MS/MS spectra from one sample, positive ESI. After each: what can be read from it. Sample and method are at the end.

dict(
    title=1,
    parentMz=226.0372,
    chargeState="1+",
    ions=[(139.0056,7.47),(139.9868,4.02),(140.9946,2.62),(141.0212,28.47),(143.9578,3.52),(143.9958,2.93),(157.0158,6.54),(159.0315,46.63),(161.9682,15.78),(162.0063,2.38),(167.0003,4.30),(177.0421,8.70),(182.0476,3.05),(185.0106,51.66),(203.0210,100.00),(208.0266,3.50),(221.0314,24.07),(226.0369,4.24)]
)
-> Likely calcium adduct ion: CaC8H12NO4+. Estimated probability 0.88. Observed at 0.4 min.

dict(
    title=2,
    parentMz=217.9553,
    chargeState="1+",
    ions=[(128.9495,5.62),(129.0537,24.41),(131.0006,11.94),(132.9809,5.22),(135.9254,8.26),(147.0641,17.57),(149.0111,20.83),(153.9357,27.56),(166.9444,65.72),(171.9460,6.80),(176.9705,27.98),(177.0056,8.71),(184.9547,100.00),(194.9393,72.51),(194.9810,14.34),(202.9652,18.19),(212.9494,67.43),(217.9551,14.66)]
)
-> Likely inorganic or metal-containing ion. Estimated probability 0.80. Observed at 0.4 min.

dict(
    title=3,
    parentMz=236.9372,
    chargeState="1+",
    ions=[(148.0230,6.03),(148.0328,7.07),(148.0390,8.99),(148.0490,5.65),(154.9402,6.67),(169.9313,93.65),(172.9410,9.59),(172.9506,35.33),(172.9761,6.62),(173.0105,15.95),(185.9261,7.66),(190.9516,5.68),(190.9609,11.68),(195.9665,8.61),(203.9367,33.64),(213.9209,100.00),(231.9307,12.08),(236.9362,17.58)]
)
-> Likely inorganic or metal-containing ion. Estimated probability 0.80. Observed at 0.4 min.

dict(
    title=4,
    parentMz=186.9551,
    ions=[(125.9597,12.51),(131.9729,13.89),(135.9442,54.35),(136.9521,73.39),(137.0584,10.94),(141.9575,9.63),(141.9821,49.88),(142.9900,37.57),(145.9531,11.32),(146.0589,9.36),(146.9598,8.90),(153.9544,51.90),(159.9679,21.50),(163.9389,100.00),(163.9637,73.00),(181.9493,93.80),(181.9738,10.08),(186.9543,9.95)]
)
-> Likely inorganic or metal-containing ion. Estimated probability 0.80. Observed at 0.4 min.

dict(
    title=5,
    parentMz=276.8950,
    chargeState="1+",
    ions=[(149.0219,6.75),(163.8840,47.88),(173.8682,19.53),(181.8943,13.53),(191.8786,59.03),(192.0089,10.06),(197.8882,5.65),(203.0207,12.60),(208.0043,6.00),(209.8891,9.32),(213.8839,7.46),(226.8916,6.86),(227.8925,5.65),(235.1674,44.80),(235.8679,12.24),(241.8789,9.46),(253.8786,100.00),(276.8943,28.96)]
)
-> Likely inorganic or metal-containing ion. Estimated probability 0.80. Observed at 0.4 min.

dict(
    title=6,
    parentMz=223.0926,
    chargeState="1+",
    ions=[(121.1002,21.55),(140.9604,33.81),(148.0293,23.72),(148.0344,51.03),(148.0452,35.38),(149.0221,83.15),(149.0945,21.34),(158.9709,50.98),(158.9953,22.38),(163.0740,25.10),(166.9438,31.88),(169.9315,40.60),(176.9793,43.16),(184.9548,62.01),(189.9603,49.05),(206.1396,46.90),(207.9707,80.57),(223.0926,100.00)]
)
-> The ion is C10H16NaO4+. Another ion of the same compound would help confirm this. Much of the strong signal is not assigned to this ion. Observed at 0.4 min.

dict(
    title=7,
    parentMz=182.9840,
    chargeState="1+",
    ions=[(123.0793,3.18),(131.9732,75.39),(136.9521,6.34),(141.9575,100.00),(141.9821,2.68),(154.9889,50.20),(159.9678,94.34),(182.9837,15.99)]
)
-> Likely inorganic or metal-containing ion. Estimated probability 0.80. Observed at 0.5 min.

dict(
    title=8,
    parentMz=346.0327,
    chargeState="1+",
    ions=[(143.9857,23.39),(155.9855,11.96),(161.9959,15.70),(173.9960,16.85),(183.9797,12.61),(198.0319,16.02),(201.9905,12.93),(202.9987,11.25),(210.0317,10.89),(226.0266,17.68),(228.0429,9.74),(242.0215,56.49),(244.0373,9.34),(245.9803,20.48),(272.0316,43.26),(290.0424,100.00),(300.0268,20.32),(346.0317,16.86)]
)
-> Likely iron adduct ion: FeC12H18O8+. Estimated probability 0.87. Observed at 0.5 min.

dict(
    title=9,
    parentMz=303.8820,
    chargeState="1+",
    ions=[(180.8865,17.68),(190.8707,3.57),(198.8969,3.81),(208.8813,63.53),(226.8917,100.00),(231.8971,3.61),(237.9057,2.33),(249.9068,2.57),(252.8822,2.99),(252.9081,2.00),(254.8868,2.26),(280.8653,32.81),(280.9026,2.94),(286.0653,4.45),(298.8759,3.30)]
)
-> Likely inorganic or metal-containing ion. Estimated probability 0.80. Observed at 0.5 min.

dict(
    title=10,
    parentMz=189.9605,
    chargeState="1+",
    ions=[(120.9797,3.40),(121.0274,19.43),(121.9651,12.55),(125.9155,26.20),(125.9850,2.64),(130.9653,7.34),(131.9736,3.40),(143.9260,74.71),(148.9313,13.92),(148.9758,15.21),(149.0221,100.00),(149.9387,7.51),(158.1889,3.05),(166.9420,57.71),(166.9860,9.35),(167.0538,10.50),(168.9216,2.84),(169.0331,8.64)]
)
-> Likely inorganic or metal-containing ion. Estimated probability 0.80. Observed at 0.5 min.

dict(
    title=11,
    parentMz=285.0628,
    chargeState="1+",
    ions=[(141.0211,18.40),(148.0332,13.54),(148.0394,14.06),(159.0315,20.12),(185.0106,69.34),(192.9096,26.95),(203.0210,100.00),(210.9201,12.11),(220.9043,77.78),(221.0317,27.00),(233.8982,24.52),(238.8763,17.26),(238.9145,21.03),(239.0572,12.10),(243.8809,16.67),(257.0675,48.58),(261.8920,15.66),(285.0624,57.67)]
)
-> Precursor loses CO to 257.0675, CH2O2 to 239.0572. Observed at 0.5 min.

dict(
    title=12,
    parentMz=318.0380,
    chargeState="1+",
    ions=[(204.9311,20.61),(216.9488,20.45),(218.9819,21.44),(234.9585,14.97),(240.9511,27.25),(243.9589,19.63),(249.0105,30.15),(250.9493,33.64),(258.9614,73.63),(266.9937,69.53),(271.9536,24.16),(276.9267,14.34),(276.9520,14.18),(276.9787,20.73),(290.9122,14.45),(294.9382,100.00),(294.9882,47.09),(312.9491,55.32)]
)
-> Likely inorganic or metal-containing ion. Estimated probability 0.65. Observed at 0.5 min.

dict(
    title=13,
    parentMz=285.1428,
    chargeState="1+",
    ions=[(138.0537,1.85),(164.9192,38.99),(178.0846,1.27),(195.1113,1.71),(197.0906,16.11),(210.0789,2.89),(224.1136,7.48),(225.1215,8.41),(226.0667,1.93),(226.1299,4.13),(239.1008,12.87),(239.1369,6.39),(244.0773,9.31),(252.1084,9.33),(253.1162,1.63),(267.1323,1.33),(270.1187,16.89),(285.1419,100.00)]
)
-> Likely Palythene, CC=CNC1=C(OC)C(=NCC(=O)O)CC(O)(CO)C1 (C13H20N2O5, [M+H]+). Estimated probability 0.73. Observed at 0.7 min.
Structure candidates for C13H20N2O5 [M+H]+, most likely first: 0.73 Palythene, CC=CNC1=C(OC)C(=NCC(=O)O)CC(O)(CO)C1; 0.27 none of these
Peaks: m/z 138.0537 C7H8NO2+ loss of C6H13NO3; m/z 195.1113 C10H15N2O2+ loss of C3H6O3; m/z 197.0906 C9H13N2O3+ loss of C4H8O2; m/z 224.1136 C11H16N2O3+•; m/z 225.1215 C11H17N2O3+ (*N=C1CC(O)(CO)CC(NC=CC)=C1OC); m/z 226.1299 C11H18N2O3+•; m/z 239.1008 C11H15N2O4+ loss of C2H6O; m/z 239.1369 C12H19N2O3+ loss of CH2O2; m/z 252.1084 C12H16N2O4+•; m/z 253.1162 C12H17N2O4+ loss of CH4O; m/z 270.1187 C12H18N2O5+•; m/z 285.1419 C13H21N2O5+ precursor

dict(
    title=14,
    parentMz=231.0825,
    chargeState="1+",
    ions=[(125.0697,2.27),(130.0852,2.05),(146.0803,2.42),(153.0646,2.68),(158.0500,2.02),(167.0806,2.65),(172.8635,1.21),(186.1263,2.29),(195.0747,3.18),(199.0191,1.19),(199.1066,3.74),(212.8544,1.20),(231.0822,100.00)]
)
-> Ion formula probably C8H16NaO6+. The call may need more than this one scan. Observed at 0.7 min.

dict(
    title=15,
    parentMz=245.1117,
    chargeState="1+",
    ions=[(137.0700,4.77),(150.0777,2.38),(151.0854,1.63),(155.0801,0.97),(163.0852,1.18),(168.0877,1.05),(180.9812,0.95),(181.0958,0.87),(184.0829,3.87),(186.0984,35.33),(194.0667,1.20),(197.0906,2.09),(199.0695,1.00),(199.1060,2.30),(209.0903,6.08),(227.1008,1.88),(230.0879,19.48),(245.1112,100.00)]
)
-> Likely Palythine, COC1=C(NCC(=O)O)CC(O)(CO)CC1=N (C10H16N2O5, [M+H]+). Estimated probability 0.79. Observed at 0.8 min.
Structure candidates for C10H16N2O5 [M+H]+, most likely first: 0.79 Palythine, COC1=C(NCC(=O)O)CC(O)(CO)CC1=N; 0.21 none of these
Peaks: m/z 137.0700 C7H9N2O+ loss of C3H8O4; m/z 151.0854 C8H11N2O+ loss of C2H6O4; m/z 184.0829 C8H12N2O3+•; m/z 197.0906 C9H13N2O3+ loss of CH4O2; m/z 199.1060 C9H15N2O3+ loss of CH2O2; m/z 209.0903 C10H13N2O3+ loss of 2 H2O; m/z 227.1008 C10H15N2O4+ loss of H2O; m/z 230.0879 C9H14N2O5+•; m/z 245.1112 C10H17N2O5+ precursor

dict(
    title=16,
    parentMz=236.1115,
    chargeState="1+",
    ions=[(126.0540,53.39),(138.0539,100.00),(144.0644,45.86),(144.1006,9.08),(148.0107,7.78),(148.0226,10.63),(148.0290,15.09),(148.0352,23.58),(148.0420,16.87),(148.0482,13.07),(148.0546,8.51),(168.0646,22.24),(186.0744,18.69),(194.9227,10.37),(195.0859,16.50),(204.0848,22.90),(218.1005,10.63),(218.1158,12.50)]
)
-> Tentatively Methyl 2-acetamido-2-deoxy-glucopyranoside, COC1OC(CO)C(O)C(O)C1NC(C)=O or a related isomer (C9H17NO6, [M+H]+). Estimated probability 0.57. Observed at 0.8 min.
Structure candidates for C9H17NO6 [M+H]+, most likely first: 0.43 Methyl 2-acetamido-2-deoxy-glucopyranoside, COC1OC(CO)C(O)C(O)C1NC(C)=O; 0.12 COC1C(O)C(CO)OC(O)C1NC(C)=O; 0.08 COC1OC(CO)C(O)C(NC(C)=O)C1O; 0.04 COC1C(CO)OC(O)C(NC(C)=O)C1O; 0.03 COC1OC(C(O)CO)C(O)C1NC(C)=O; 0.30 none of these
Peaks: m/z 126.0540 C6H8NO2+ loss of C3H10O4; m/z 138.0539 C7H8NO2+ loss of C2H10O4; m/z 144.0644 C6H10NO3+ loss of C3H8O3; m/z 144.1006 C7H14NO2+ loss of C2H4O4; m/z 148.0226 C4H6NO5+ loss of C5H12O; m/z 168.0646 C8H10NO3+ loss of CH8O3; m/z 186.0744 C8H12NO4+ loss of CH6O2; m/z 204.0848 C8H14NO5+ loss of CH4O; m/z 218.1005 C9H16NO5+ loss of H2O

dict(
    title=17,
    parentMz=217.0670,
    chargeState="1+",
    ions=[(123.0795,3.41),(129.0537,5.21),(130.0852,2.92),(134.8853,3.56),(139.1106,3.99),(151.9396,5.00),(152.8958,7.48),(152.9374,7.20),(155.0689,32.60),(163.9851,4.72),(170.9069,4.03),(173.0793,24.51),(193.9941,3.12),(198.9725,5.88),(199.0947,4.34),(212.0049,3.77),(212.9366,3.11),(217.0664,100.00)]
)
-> Ion formula probably C7H14NaO6+. The call may need more than this one scan. Observed at 0.8 min.

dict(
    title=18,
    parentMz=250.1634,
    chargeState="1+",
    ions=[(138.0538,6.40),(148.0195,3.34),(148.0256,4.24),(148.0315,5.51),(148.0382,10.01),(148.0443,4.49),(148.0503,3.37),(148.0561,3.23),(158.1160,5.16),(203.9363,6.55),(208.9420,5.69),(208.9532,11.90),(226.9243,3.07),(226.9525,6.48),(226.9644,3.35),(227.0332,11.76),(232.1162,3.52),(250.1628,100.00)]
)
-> Small ions: 158.1160 C8H16NO2+. Observed at 0.8 min.

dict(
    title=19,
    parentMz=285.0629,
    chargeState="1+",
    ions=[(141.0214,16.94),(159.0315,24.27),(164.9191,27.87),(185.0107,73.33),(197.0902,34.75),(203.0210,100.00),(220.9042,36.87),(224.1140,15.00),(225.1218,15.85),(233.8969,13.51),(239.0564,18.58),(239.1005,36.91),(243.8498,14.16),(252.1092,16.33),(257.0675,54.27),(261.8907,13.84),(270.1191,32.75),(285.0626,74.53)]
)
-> Precursor loses CO to 257.0675, CH2O2 to 239.0564. Observed at 0.8 min.

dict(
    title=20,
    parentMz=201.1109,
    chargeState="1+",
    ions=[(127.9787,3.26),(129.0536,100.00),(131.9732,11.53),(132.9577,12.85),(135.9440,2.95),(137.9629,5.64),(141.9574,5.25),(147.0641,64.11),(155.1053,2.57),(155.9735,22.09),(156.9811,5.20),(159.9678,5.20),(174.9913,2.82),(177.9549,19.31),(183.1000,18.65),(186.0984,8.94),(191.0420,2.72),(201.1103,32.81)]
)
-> Ion C10H17O4+, likely [M+H]+ of C10H16O4; structure open. Estimated probability 0.85. Observed at 0.8 min.
Peaks: m/z 129.0536 C6H9O3+ loss of C4H8O; m/z 147.0641 C6H11O4+ loss of C4H6; m/z 183.1000 C10H15O3+ loss of H2O; m/z 201.1103 C10H17O4+ precursor

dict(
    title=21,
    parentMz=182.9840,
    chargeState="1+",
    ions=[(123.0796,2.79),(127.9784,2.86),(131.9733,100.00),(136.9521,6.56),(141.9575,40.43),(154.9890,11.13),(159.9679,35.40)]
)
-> Likely inorganic or metal-containing ion. Estimated probability 0.80. Observed at 0.9 min.

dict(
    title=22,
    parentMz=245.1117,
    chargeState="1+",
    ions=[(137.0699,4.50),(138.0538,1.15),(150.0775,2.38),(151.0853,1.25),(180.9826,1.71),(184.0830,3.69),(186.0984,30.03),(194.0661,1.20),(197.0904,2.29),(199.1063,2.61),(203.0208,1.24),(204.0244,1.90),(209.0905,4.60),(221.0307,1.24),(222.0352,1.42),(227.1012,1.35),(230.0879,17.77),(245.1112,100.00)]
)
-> Likely Palythine, COC1=C(NCC(=O)O)CC(O)(CO)CC1=N (C10H16N2O5, [M+H]+). Class: Carboxylic acids and derivatives. Estimated probability 0.78. Observed at 0.9 min.
Structure candidates for C10H16N2O5 [M+H]+, most likely first: 0.78 Palythine, COC1=C(NCC(=O)O)CC(O)(CO)CC1=N; 0.22 none of these
Peaks: m/z 137.0699 C7H9N2O+ loss of C3H8O4; m/z 151.0853 C8H11N2O+ loss of C2H6O4; m/z 184.0830 C8H12N2O3+•; m/z 197.0904 C9H13N2O3+ loss of CH4O2; m/z 199.1063 C9H15N2O3+ loss of CH2O2; m/z 209.0905 C10H13N2O3+ loss of 2 H2O; m/z 227.1012 C10H15N2O4+ loss of H2O; m/z 230.0879 C9H14N2O5+•; m/z 245.1112 C10H17N2O5+ precursor

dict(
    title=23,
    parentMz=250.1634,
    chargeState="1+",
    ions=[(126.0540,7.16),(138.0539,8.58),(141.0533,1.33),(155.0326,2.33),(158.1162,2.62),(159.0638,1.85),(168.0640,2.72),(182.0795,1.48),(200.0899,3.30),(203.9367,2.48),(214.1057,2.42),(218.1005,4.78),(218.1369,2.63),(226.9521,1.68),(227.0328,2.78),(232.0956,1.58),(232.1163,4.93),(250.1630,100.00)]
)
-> Precursor loses CH4O to 218.1369. Small ions: 158.1162 C8H16NO2+. Observed at 0.9 min.

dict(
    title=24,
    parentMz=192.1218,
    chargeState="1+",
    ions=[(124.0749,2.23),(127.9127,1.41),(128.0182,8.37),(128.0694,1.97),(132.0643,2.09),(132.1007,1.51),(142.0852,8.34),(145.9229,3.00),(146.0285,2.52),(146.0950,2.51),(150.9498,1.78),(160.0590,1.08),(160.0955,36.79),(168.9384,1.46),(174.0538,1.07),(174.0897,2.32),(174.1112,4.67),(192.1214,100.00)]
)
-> Ion C8H18NO4+, likely [M+H]+ of C8H17NO4; structure open. Estimated probability 0.82. Observed at 0.9 min.
Structure candidates for C8H17NO4 [M+H]+, most likely first: 0.25 CC(C)C(NC(C)C(O)O)C(=O)O; 0.75 none of these
Peaks: m/z 124.0749 C7H10NO+ loss of CH8O3; m/z 128.0694 C6H10NO2+ loss of C2H8O2; m/z 132.0643 C5H10NO3+ loss of C3H8O; m/z 132.1007 C6H14NO2+ loss of C2H4O2; m/z 142.0852 C7H12NO2+ loss of CH6O2; m/z 160.0955 C7H14NO3+ loss of CH4O; m/z 174.1112 C8H16NO3+ loss of H2O; m/z 192.1214 C8H18NO4+ precursor

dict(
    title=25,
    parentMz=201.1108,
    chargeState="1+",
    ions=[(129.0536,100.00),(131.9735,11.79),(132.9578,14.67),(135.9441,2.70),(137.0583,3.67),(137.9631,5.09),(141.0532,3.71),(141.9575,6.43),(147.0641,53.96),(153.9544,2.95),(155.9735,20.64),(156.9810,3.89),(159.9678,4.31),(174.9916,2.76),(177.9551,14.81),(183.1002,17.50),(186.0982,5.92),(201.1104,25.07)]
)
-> Ion C10H17O4+, likely [M+H]+ of C10H16O4; structure open. Estimated probability 0.85. Observed at 1.0 min.
Peaks: m/z 129.0536 C6H9O3+ loss of C4H8O; m/z 147.0641 C6H11O4+ loss of C4H6; m/z 183.1002 C10H15O3+ loss of H2O; m/z 201.1104 C10H17O4+ precursor

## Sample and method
Listed for the study as a whole: Synechococcus, environmental samples
Mass spectrometer: Orbitrap Fusion
Preparation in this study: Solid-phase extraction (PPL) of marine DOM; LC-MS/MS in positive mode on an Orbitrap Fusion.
Method: positive mode MS2, Orbitrap Fusion
Material: marine DOM (PPL extract)
Title: DOM Interlab-LCMS 2021 - lab20
Keywords: DOM, Inter-Lab study
Repository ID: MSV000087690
